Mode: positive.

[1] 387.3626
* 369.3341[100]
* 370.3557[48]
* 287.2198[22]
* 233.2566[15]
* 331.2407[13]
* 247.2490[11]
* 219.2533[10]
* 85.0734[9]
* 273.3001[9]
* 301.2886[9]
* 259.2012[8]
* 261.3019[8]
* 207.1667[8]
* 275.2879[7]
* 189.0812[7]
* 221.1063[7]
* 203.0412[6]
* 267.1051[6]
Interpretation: Composition C27H47O+; not identified further. This scan alone may not settle the call. Much of the strong signal is not assigned to this ion. RT = 39.0 min

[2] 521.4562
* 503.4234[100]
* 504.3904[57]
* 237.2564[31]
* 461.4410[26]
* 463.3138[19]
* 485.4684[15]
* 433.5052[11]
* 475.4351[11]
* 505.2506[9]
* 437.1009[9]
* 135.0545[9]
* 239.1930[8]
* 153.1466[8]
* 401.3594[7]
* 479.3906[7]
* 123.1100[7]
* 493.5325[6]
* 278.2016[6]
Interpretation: Composition C33H61O4+; not identified further. This scan alone may not settle the call. RT = 39.2 min

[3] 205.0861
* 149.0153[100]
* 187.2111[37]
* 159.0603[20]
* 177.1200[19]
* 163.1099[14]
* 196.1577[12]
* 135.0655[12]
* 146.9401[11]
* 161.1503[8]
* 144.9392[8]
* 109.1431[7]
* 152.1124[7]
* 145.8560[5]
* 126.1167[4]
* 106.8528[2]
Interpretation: Tentative composition C12H13O3+. This scan alone may not settle the call. Much of the strong signal is not assigned to this ion. RT = 39.2 min

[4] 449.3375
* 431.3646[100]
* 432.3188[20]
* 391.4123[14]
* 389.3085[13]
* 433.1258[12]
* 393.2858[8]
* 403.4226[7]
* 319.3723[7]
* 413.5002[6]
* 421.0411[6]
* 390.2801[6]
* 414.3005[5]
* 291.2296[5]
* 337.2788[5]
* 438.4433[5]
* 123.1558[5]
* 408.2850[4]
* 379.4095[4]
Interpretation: Tentative composition C26H45N2O4+. Much of the strong signal is not assigned to this ion. RT = 39.2 min

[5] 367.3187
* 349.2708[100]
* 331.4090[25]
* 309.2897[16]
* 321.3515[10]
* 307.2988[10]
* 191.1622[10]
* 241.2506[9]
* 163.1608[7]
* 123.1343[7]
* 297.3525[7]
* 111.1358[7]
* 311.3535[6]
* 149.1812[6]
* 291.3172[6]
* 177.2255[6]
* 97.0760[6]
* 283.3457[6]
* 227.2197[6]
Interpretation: Tentative composition C21H44NaO3+. Another ion of the same compound would help confirm this. RT = 39.3 min

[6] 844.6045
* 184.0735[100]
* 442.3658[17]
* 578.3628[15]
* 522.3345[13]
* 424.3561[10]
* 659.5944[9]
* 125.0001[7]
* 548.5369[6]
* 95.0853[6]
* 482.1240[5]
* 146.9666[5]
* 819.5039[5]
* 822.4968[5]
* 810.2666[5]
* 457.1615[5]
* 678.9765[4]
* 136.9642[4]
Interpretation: Tentative composition C46H87NO10P+. This scan alone may not settle the call. Confidence 0.77. RT = 39.8 min.
Fragment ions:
- 184.0735 = C5H15NO4P+
- 136.9642 = C2H2O5P+
- 125.0001 = C2H6O4P+
- 95.0853 = C7H11+

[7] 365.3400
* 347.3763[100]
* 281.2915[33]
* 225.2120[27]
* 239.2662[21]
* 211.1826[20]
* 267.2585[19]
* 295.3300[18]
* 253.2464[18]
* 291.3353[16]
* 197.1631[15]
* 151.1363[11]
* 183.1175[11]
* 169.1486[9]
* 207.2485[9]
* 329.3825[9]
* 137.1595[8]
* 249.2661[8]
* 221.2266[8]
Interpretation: Composition C24H45O2+; not identified further. This scan alone may not settle the call. Much of the strong signal is not assigned to this ion. RT = 39.9 min

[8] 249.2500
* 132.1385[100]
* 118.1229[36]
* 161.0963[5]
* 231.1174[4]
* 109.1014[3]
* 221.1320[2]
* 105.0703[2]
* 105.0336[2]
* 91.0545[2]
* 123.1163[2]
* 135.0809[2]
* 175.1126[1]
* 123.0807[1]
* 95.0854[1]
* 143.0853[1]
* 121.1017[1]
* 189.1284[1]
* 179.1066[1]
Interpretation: Not annotated. RT = 39.9 min

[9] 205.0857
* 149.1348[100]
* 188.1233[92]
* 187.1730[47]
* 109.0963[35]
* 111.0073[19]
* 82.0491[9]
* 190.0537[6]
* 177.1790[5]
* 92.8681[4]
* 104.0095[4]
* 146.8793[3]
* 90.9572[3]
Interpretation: Tentative composition C12H13O3+. This scan alone may not settle the call. Much of the strong signal is not assigned to this ion. RT = 40.3 min

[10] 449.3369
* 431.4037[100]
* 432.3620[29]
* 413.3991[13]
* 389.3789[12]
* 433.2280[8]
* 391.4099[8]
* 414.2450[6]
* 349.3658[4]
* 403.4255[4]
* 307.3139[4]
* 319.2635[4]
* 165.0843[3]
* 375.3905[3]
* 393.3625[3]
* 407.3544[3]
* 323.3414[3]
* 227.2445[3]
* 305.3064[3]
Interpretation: Tentative composition C26H45N2O4+. This scan alone may not settle the call. Much of the strong signal is not assigned to this ion. RT = 40.3 min

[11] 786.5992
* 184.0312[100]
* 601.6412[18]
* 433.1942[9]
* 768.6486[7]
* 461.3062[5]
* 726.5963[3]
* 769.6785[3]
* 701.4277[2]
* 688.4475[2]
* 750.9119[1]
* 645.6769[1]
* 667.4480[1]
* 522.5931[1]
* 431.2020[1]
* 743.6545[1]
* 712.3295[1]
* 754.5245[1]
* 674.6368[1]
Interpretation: Tentative composition C44H85NO8P+. Confidence 0.61. RT = 40.4 min.
Fragment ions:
- 461.3062 = C24H46O6P+

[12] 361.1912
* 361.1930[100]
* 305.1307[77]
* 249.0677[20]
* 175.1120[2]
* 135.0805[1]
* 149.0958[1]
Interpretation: Likely formula C21H29O3P ([M+H]+, ion C21H30O3P+). Confidence 0.70. RT = 40.5 min.
Chance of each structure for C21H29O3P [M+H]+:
- CC(C)(C)c1ccc(OP(C)(=O)Oc2ccc(C(C)(C)C)cc2)cc1, p=0.20
- CC(C)(C)c1ccccc1OP(C)(=O)Oc1ccccc1C(C)(C)C (in silico), p=0.04
- none of these, p=0.76
Fragment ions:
- 361.1930 = C21H30O3P+ precursor
- 305.1307 = C17H22O3P+ loss of C4H8
- 249.0677 = C13H14O3P+

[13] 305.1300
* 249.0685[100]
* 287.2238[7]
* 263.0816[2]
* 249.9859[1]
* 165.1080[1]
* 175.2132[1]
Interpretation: Tentative formulas, best first: C18H22ClO2+ (score 0.18, explains 58%). Losses from the precursor: C4H8 to 249.0685. RT = 40.6 min

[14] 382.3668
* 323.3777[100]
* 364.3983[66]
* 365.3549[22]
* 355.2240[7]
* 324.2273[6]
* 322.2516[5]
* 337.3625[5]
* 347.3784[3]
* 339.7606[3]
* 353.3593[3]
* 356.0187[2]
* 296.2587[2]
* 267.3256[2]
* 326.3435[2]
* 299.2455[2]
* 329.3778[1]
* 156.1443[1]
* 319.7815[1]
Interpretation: Composition C24H48NO2+; not identified further. This scan alone may not settle the call. Much of the strong signal is not assigned to this ion. RT = 40.7 min

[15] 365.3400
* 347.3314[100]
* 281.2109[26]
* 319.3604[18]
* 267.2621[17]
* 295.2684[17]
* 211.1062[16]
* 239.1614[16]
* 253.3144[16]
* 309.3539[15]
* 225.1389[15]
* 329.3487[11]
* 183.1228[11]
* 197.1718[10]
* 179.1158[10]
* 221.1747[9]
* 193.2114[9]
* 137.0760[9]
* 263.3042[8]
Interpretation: Composition C24H45O2+; not identified further. This scan alone may not settle the call. Much of the strong signal is not assigned to this ion. RT = 41.0 min

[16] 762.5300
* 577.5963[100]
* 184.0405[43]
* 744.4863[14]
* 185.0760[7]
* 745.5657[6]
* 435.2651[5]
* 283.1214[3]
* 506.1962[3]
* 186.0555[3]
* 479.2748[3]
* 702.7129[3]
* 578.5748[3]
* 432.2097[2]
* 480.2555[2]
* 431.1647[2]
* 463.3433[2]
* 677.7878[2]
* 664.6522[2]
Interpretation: Tentative composition C40H77NO10P+. Another ion of the same compound would help confirm this. Confidence 0.65. RT = 41.2 min.
Fragment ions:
- 577.5963 = C39H77O2+
- 184.0405 = C11H6NO2+

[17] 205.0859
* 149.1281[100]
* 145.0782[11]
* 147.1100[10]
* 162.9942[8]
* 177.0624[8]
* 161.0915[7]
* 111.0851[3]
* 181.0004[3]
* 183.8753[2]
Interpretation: Composition C12H13O3+; not identified further. This scan alone may not settle the call. Much of the strong signal is not assigned to this ion. RT = 41.3 min

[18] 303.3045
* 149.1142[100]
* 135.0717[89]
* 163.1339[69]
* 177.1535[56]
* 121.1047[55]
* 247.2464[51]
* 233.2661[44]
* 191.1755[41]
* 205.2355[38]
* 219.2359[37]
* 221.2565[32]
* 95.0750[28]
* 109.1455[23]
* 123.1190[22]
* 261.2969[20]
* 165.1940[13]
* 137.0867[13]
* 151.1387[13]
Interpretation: Composition C22H39+; not identified further. This scan alone may not settle the call. Much of the strong signal is not assigned to this ion. RT = 41.4 min

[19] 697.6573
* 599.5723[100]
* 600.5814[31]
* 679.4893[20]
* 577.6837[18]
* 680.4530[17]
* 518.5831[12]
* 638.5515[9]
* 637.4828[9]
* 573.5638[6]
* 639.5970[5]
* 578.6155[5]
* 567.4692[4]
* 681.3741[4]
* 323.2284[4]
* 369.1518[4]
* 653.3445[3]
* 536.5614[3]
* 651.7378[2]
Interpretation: Reads as inorganic or metal-containing ion. This scan alone may not settle the call. Confidence 0.78. RT = 41.4 min

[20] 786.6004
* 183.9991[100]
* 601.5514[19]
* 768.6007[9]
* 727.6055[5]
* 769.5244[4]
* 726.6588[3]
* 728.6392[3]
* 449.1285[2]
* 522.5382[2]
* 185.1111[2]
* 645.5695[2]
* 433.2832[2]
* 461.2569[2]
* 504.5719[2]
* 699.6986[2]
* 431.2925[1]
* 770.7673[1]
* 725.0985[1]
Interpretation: Tentative composition C44H85NO8P+. This scan alone may not settle the call. RT = 41.5 min

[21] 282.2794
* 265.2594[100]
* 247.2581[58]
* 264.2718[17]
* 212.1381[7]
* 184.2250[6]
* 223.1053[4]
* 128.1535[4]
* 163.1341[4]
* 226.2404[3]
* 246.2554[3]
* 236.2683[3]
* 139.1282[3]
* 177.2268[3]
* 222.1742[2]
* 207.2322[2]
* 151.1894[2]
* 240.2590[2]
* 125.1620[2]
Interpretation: Tentative composition C18H36NO+. Much of the strong signal is not assigned to this ion. RT = 41.6 min

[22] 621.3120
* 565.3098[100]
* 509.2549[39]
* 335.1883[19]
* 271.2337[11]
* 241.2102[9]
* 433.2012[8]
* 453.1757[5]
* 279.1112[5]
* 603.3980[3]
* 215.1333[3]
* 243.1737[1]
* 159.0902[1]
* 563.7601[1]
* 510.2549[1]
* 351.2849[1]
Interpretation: Composition C33H51O7P2+; not identified further. This scan alone may not settle the call. Much of the strong signal is not assigned to this ion. RT = 41.8 min

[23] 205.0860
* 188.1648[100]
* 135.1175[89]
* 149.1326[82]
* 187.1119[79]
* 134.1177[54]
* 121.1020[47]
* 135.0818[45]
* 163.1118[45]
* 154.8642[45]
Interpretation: Tentative composition C12H13O3+. This scan alone may not settle the call. RT = 42.3 min

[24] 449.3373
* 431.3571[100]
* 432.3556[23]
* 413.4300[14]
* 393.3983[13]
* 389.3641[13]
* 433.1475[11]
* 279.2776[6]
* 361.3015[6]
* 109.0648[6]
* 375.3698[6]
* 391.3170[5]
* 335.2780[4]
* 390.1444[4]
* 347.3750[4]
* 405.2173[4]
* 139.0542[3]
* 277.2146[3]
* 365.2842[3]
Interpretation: Tentative composition C26H45N2O4+. This scan alone may not settle the call. Much of the strong signal is not assigned to this ion. RT = 42.4 min

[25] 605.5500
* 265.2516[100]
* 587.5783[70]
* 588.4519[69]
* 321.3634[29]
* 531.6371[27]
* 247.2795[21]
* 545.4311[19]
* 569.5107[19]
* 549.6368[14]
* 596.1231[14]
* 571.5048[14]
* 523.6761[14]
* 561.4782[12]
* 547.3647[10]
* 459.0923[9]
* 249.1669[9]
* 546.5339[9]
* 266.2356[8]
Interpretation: Composition C39H73O4+; not identified further. This scan alone may not settle the call. RT = 42.4 min

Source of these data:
Source: Homo sapiens
Instrument: LTQ Orbitrap Velos
Sample metadata: time: 0 h; material: primary human airway epithelial cells; method: lipidomics, positive mode, LC-MS/MS, LTQ Orbitrap Velos; treatment: mock infection; extract: MPLEx chloroform/methanol, lipid phase
Project: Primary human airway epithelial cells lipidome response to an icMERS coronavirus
